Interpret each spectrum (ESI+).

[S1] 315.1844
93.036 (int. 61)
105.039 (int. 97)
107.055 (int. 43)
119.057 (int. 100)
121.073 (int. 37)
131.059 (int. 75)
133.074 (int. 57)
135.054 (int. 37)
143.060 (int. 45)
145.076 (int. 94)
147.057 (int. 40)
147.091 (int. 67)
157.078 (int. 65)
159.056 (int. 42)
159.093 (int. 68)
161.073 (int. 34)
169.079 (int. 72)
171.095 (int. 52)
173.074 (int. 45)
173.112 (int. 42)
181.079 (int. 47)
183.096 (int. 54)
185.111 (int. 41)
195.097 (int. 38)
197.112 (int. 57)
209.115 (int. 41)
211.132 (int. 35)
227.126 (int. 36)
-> Fragments with one fitting formula: 145.076 C9H9N2+, 143.060 C9H7N2+. Formula: undetermined. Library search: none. Retention 2.7 min.

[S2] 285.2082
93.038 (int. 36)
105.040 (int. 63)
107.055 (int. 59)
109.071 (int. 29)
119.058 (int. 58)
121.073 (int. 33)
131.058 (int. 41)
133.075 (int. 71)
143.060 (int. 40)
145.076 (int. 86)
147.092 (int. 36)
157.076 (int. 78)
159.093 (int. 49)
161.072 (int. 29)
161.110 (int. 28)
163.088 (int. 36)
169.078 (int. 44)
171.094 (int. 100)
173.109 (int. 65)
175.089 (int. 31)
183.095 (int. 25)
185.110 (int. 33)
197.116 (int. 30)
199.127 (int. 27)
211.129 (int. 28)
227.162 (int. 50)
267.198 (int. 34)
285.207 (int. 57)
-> Losses from the precursor: H2O to 267.198. Fragments with one fitting formula: 157.076 C10H9N2+, 145.076 C9H9N2+. Formula: undetermined. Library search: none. Retention 2.7 min.

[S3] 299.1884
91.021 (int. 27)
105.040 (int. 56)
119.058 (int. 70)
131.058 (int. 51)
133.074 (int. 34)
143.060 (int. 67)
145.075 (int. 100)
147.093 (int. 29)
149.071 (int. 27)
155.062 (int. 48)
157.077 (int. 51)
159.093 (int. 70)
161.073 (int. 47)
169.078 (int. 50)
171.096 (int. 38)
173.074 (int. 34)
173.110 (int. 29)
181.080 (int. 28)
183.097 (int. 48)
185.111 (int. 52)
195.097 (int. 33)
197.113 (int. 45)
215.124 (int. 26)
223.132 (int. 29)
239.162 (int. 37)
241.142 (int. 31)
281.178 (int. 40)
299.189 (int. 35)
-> Losses from the precursor: H2O to 281.178. Fragments with one fitting formula: 157.077 C10H9N2+. Formula: undetermined. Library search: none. Retention 2.7 min.

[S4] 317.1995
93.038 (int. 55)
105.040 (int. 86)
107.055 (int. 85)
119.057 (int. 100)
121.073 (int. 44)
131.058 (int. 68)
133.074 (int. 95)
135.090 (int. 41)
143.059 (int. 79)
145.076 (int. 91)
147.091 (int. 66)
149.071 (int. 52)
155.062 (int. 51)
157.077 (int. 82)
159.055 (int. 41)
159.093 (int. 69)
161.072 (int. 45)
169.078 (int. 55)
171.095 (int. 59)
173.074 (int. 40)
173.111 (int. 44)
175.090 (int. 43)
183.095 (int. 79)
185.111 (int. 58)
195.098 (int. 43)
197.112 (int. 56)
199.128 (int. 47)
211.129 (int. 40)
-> Fragments with one fitting formula: 145.076 C9H9N2+. Formula: undetermined. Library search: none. Retention 2.9 min.

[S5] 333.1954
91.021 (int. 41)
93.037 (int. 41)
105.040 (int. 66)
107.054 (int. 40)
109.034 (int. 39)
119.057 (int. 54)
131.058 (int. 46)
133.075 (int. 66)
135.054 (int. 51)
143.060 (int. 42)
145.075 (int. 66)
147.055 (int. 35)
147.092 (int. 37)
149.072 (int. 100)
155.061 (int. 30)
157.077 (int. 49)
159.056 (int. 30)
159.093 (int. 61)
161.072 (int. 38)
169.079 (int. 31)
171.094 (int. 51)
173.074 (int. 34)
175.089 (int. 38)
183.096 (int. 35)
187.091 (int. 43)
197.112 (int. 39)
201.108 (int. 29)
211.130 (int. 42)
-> Fragments with one fitting formula: 143.060 C9H7N2+. Formula: undetermined. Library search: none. Retention 2.9 min.

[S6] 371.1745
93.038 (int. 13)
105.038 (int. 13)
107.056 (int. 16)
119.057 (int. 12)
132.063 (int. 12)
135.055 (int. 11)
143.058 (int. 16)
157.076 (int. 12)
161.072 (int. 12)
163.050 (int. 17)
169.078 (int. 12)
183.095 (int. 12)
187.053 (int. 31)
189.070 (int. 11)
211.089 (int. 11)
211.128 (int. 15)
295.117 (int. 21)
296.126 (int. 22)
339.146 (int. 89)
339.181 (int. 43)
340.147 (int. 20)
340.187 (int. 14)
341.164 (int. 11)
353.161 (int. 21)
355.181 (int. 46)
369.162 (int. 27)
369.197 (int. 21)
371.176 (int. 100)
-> Losses from the precursor: CH2O to 341.164. Fragments with one fitting formula: 157.076 C10H9N2+. Formula: undetermined. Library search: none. Retention 3.0 min.

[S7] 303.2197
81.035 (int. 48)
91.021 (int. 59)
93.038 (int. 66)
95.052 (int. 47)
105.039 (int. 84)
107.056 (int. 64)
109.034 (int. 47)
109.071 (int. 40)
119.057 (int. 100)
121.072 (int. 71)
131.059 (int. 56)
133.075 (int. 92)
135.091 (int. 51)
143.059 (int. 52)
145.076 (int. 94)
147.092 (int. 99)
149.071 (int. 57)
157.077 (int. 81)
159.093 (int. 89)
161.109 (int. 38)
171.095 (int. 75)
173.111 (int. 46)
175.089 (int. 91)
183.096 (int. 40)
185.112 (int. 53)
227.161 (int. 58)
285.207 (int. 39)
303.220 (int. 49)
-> Formula: undetermined. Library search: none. Retention 3.0 min.

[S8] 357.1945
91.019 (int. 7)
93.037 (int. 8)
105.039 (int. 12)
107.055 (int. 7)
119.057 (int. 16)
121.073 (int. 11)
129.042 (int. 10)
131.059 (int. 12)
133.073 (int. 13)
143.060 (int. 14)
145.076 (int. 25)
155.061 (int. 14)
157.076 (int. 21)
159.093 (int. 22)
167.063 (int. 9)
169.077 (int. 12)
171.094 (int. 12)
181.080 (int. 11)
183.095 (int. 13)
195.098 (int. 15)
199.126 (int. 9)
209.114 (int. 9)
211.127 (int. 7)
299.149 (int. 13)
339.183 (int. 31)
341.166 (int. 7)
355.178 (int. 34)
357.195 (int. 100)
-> Losses from the precursor: H2O to 339.183. Ranked ion formulas (unconfirmed): C17H30N2O4P+ 0.68. The first would be C17H29N2O4P as [M+H]+. Under C17H30N2O4P+: fragment formulas: 339.183 C17H28N2O3P+, 157.076 C10H9N2+, 155.061 C10H7N2+, 145.076 C9H9N2+, 143.060 C9H7N2+. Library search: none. Retention 3.1 min.

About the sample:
Organism: Sarcophyton glaucum
MS platform: maXis
Latitude and longitude as deposited: 7.27 N, 134.53 E
Method: C18 reverse phase, ESI positive, maXis
Extract: dichloromethane-methanol (1:1)
Material: soft coral tissue, dried
Genotype: clade F
Dataset: Sarcophyton coral samples from Palau
Tags: coral
